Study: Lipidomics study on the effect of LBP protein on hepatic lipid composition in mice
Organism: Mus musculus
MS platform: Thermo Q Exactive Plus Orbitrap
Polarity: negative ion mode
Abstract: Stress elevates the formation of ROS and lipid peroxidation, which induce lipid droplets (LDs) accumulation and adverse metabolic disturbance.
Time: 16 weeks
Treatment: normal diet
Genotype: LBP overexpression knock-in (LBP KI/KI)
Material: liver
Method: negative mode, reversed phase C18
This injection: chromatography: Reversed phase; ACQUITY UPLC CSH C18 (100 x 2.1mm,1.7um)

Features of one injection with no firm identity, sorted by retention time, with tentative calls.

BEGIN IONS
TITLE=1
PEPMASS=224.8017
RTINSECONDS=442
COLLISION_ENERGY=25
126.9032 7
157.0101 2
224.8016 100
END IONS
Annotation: Reads as inorganic or metal-containing ion.

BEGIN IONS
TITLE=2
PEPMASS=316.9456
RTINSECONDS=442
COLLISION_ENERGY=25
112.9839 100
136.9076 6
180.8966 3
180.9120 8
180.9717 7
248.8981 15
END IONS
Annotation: Reads as inorganic or metal-containing ion. The spectrum may be mixed.

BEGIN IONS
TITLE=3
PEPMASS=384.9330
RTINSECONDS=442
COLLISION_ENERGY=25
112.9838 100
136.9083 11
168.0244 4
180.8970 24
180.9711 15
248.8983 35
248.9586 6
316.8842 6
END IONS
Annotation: Reads as inorganic or metal-containing ion.

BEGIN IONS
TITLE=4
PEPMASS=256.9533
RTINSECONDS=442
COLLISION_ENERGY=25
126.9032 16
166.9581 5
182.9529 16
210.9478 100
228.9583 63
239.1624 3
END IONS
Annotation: Reads as inorganic or metal-containing ion.

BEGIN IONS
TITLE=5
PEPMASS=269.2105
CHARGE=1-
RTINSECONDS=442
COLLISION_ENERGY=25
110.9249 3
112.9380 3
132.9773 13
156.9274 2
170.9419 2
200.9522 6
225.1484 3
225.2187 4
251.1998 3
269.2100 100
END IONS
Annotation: Tentative composition C16H29O3-. This scan alone may not settle the call.

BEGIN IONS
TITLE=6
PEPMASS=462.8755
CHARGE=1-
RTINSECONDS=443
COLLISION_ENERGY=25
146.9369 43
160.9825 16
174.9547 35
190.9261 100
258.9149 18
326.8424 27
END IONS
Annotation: Reads as inorganic or metal-containing ion.

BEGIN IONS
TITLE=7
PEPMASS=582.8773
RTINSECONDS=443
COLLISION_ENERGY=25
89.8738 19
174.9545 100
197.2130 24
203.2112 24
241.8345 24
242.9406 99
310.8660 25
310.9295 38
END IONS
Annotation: Reads as inorganic or metal-containing ion.

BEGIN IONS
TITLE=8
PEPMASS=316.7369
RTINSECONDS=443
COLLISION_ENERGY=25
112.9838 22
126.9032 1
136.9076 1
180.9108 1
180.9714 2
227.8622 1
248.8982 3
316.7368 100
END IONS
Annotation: Reads as inorganic or metal-containing ion.

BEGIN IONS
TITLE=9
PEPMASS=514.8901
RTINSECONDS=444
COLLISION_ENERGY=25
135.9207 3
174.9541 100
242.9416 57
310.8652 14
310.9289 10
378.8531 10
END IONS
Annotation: Reads as inorganic or metal-containing ion.

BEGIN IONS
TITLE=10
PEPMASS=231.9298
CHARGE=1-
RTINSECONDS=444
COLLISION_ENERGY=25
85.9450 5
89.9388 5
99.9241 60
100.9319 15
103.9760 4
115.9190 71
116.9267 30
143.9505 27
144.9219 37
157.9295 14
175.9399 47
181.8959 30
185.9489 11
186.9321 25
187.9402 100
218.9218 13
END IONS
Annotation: Reads as inorganic or metal-containing ion.

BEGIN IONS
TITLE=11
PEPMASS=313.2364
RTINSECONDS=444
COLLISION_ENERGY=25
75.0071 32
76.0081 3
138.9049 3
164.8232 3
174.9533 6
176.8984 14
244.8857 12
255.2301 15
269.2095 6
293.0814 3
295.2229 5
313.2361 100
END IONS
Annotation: Tentative composition C18H33O4-.

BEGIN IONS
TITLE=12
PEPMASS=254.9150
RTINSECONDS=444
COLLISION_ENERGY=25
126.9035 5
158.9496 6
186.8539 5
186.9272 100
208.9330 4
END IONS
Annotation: Reads as inorganic or metal-containing ion. The spectrum may be mixed.

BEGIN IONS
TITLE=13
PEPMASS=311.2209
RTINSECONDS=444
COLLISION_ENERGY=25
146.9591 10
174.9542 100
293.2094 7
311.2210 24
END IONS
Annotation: Tentative composition C18H31O4-. Much of the strong signal is not assigned to this ion. The spectrum may be mixed.

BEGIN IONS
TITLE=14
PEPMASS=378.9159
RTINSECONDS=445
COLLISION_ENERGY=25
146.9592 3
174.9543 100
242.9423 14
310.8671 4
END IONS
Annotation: Reads as inorganic or metal-containing ion.

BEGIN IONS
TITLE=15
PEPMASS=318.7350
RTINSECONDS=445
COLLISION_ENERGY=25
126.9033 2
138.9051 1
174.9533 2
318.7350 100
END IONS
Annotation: Reads as inorganic or metal-containing ion. This scan alone may not settle the call.
